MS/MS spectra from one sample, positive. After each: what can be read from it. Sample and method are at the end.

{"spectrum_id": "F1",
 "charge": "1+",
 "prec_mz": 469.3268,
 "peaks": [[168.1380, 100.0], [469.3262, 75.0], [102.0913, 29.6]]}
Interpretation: Ranked ion formulas (unconfirmed): C25H45N2O6+ (score 0.27, explains 92%). It comes off at 5.9 min.

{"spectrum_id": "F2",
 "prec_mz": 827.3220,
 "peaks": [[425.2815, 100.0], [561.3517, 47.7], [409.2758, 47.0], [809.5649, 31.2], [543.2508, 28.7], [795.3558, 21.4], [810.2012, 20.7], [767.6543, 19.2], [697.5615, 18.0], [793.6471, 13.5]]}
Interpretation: Tentative composition C44H52NaO14+. It comes off at 6.6 min.

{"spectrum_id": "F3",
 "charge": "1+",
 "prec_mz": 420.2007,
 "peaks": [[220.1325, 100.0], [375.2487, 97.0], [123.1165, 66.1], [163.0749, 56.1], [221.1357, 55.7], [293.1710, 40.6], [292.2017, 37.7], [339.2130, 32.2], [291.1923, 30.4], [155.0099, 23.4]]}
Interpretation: Tentative composition C22H30NO7+. (p = 0.61). It comes off at 6.6 min.
Peak assignments: 292.2017: C18H28O3+•; 220.1325: C13H18NO2+; 163.0749: C10H11O2+; 123.1165: C9H15+

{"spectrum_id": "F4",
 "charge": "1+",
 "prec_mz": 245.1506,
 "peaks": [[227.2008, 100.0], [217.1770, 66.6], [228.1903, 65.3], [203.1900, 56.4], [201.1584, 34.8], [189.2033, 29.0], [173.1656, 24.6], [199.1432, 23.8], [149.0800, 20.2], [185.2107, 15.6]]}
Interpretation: Small ions: 173.1656 C9H21N2O+. It comes off at 7.0 min.

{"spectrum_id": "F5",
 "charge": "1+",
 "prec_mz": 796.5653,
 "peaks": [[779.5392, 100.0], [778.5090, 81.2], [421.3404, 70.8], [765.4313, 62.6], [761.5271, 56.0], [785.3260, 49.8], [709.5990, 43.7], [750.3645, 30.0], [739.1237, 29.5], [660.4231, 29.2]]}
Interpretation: Losses from the precursor: NH3 to 779.5392, H2O + NH3 to 761.5271. It comes off at 7.9 min.

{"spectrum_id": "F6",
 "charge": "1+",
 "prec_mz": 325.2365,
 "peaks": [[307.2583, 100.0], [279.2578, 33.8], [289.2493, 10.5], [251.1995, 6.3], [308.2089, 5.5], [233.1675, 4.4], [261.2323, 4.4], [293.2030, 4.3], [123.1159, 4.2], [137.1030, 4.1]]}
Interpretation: Composition C19H33O4+; not identified further. A better scan would help confirm this. Some main peaks are unassigned, so the spectrum may be mixed. It comes off at 9.0 min.

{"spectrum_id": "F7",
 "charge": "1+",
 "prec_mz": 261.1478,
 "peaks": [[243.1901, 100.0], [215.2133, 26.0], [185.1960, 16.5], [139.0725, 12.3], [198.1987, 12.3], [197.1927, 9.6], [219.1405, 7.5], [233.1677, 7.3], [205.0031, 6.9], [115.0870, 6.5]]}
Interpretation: Composition C16H21O3+; not identified further. A better scan would help confirm this. Some main peaks are unassigned, so the spectrum may be mixed. It comes off at 9.4 min.

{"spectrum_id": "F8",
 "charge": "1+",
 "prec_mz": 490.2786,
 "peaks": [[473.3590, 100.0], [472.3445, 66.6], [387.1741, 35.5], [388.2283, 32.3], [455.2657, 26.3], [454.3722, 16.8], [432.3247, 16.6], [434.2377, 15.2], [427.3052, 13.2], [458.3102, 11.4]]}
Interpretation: Tentative composition C27H40NO7+. Some main peaks are unassigned, so the spectrum may be mixed. It comes off at 9.5 min.

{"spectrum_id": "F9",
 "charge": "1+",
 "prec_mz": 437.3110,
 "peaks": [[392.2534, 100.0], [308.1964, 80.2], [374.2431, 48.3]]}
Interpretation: Tentative composition C23H41N4O4+. (p = 0.54). It comes off at 9.7 min.
Peak assignments: 392.2534: C21H34N3O4+ (loss of C2H7N); 374.2431: C21H32N3O3+ (loss of C2H9NO); 308.1964: C16H26N3O3+ (loss of C7H15NO)

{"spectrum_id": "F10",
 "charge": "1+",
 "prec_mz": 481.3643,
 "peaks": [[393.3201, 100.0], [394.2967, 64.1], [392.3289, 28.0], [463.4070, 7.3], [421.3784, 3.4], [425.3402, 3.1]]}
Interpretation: Ranked ion formulas (unconfirmed): C25H54O6P+ (score 0.44, explains 61%). It comes off at 10.0 min.

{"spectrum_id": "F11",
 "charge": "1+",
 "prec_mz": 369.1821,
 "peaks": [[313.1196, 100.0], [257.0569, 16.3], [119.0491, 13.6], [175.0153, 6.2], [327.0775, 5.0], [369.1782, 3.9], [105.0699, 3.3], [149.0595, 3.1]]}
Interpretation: Tentative composition C21H25N2O4+. (p = 0.73). It comes off at 10.4 min.
Peak assignments: 369.1782: C21H25N2O4+ (precursor); 313.1196: C17H17N2O4+ (loss of C4H8); 119.0491: C8H7O+

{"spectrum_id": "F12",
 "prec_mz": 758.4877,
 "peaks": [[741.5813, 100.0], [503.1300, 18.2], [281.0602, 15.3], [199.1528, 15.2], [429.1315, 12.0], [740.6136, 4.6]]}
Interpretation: Tentative composition C36H72NO15+. A better scan would help confirm this. Some main peaks are unassigned, so the spectrum may be mixed. It comes off at 10.5 min.

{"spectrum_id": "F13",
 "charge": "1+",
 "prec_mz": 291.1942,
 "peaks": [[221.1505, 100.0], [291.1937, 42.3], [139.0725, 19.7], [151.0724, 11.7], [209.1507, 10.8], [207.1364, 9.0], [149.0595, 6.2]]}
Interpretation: Tentative composition C18H27O3+. Another ion of the same compound would help confirm this. Some main peaks are unassigned, so the spectrum may be mixed. It comes off at 11.0 min.

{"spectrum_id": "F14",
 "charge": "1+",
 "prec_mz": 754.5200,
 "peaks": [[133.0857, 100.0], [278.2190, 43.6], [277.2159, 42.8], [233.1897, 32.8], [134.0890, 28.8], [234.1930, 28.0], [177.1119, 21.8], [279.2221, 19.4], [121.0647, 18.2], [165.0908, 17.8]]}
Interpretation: C38H74NO13+; most likely C38H70O13 as [M+NH4]+. No structure assigned. The selected precursor is its M+2 isotope peak. (p = 0.71). It comes off at 12.7 min.

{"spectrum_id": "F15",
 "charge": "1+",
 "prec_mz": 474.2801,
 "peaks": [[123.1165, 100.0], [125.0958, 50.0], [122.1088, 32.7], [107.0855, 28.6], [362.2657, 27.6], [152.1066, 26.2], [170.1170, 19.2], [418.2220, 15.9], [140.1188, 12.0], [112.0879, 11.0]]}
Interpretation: Small ions: 123.1165 C9H15+, 107.0855 C8H11+. It comes off at 13.8 min.

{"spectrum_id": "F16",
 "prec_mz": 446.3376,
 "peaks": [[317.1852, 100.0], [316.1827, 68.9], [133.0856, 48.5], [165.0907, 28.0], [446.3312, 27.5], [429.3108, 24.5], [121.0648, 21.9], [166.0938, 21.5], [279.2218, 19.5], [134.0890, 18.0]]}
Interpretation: Losses from the precursor: NH3 to 429.3108. Small ions: 121.0648 C8H9O+. It comes off at 14.4 min.

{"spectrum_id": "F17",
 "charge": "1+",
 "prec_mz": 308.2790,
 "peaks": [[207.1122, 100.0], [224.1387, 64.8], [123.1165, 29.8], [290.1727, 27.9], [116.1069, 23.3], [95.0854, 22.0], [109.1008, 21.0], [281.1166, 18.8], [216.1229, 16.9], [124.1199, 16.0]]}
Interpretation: Small ions: 95.0854 C7H11+. It comes off at 15.1 min.

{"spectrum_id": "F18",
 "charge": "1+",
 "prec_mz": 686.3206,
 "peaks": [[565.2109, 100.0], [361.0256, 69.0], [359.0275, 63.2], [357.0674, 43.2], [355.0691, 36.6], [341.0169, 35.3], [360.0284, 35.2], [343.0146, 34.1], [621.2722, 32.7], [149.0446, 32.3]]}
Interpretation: Unassigned. It comes off at 17.1 min.

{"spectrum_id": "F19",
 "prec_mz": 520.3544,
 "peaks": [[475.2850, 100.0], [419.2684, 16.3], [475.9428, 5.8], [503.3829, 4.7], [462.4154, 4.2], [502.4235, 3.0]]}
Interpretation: Tentative composition C30H51NO4P+. A better scan would help confirm this. It comes off at 19.5 min.

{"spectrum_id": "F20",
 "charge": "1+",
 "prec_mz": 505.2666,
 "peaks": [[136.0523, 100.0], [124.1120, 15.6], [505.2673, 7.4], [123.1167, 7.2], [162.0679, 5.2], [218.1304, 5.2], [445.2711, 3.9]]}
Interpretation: Small ions: 124.1120 C8H14N+, 123.1167 C9H15+. Ranked ion formulas (unconfirmed): C23H42N2O8P+ (score 0.12, explains 100%). It comes off at 19.8 min.

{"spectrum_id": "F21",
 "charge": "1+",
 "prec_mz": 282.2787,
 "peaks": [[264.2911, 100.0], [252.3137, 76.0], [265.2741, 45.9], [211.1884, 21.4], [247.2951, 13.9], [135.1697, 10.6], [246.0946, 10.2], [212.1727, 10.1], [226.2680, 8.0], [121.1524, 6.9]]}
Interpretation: Tentative composition C18H36NO+. Some main peaks are unassigned, so the spectrum may be mixed. It comes off at 20.1 min.

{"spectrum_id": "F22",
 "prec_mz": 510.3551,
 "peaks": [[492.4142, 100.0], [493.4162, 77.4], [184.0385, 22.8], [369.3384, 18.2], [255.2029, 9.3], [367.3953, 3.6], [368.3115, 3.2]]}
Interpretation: Tentative composition C25H53NO7P+. Some main peaks are unassigned, so the spectrum may be mixed. It comes off at 20.8 min.

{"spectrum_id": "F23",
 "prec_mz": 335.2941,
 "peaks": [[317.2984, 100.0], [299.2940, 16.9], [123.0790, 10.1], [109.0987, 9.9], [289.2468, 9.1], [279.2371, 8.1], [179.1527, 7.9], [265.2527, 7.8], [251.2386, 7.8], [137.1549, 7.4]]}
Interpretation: Composition C22H39O2+; not identified further. A better scan would help confirm this. Some main peaks are unassigned, so the spectrum may be mixed. It comes off at 20.9 min.

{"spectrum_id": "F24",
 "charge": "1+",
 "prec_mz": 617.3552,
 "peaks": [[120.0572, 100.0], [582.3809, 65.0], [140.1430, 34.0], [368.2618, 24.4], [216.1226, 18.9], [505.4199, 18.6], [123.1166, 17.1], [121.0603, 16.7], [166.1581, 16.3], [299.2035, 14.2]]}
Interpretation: Small ions: 166.1581 C11H20N+, 140.1430 C9H18N+, 123.1166 C9H15+. It comes off at 21.7 min.

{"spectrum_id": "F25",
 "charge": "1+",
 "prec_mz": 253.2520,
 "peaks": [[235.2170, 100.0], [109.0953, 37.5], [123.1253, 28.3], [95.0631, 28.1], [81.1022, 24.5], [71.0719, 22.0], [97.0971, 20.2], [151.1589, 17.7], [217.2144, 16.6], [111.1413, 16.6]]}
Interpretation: Composition C17H33O+; not identified further. A better scan would help confirm this. Some main peaks are unassigned, so the spectrum may be mixed. It comes off at 22.5 min.

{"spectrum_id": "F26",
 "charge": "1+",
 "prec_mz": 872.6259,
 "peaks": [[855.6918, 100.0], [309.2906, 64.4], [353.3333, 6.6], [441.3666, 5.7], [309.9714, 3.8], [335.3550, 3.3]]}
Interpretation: Composition C44H90NO15+; not identified further. A better scan would help confirm this. Some main peaks are unassigned, so the spectrum may be mixed. It comes off at 23.3 min.

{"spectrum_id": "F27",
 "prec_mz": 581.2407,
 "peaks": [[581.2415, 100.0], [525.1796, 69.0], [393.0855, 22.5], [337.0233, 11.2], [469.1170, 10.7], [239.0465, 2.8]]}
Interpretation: Losses from the precursor: C4H8 to 525.1796. Ranked ion formulas (unconfirmed): C23H42NaO15+ (score 0.11, explains 97%). It comes off at 23.9 min.

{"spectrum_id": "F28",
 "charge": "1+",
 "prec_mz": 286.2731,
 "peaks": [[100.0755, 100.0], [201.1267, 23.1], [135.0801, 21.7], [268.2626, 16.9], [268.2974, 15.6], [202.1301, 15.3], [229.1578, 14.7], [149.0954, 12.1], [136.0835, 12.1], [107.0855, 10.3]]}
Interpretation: C17H36NO2+; most likely C17H35NO2 as [M+H]+. No structure assigned. (p = 0.84). It comes off at 25.4 min.
Peak assignments: 268.2626: C17H34NO+ (loss of H2O); 107.0855: C8H11+ (loss of C9H25NO2); 100.0755: C5H10NO+ (loss of C12H26O)

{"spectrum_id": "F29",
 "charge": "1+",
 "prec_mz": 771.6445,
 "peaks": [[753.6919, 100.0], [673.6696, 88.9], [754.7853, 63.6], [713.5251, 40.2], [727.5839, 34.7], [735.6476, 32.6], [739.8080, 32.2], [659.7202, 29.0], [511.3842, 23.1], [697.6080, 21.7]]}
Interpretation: Losses from the precursor: H3PO4 to 673.6696. It comes off at 26.3 min.

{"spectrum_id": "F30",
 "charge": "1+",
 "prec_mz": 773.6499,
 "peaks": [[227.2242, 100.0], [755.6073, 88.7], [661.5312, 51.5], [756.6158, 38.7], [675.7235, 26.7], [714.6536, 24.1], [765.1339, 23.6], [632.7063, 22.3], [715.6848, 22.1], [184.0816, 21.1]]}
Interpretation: Tentative composition C44H90N2O6P+. A better scan would help confirm this. It comes off at 26.6 min.

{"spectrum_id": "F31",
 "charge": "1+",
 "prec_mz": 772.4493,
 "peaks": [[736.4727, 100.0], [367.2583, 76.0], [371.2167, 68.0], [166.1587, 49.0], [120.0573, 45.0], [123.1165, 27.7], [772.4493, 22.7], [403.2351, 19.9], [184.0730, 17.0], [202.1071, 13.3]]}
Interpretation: Losses from the precursor: HCl to 736.4727. Small ions: 166.1587 C11H20N+, 123.1165 C9H15+. It comes off at 27.4 min.

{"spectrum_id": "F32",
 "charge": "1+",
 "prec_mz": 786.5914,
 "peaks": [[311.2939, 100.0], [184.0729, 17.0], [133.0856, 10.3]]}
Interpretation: Tentative composition C40H84NO13+. (p = 0.67). It comes off at 27.7 min.
Peak assignments: 311.2939: C20H39O2+; 184.0729: C9H12O4+•; 133.0856: C6H13O3+
Ranked candidates for C40H80O13 [M+NH4]+: CCCCCCCCCCCCCCCCCC(=O)OCCOCCOCCOCCOCCOCCOCCOCCOCCOCCOCCO: 0.48; none of these: 0.52

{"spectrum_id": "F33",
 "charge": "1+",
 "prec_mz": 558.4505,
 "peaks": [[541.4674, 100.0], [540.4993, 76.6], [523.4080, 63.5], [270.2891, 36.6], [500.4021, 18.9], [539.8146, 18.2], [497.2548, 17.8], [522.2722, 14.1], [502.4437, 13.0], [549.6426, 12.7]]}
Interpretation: Tentative composition C35H60NO4+. Some main peaks are unassigned, so the spectrum may be mixed. It comes off at 31.2 min.

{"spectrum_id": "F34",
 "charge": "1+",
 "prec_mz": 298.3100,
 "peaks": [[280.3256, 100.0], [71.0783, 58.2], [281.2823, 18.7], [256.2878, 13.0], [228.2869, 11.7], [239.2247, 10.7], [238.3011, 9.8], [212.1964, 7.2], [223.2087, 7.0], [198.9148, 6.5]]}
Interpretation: Tentative composition C19H40NO+. It comes off at 32.8 min.

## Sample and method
Organism: Homo sapiens
Acquired on: LTQ Orbitrap Velos
Treatment: mock infection (control)
Time: 48 h
Method: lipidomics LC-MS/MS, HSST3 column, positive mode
Material: primary lung fibroblasts
Data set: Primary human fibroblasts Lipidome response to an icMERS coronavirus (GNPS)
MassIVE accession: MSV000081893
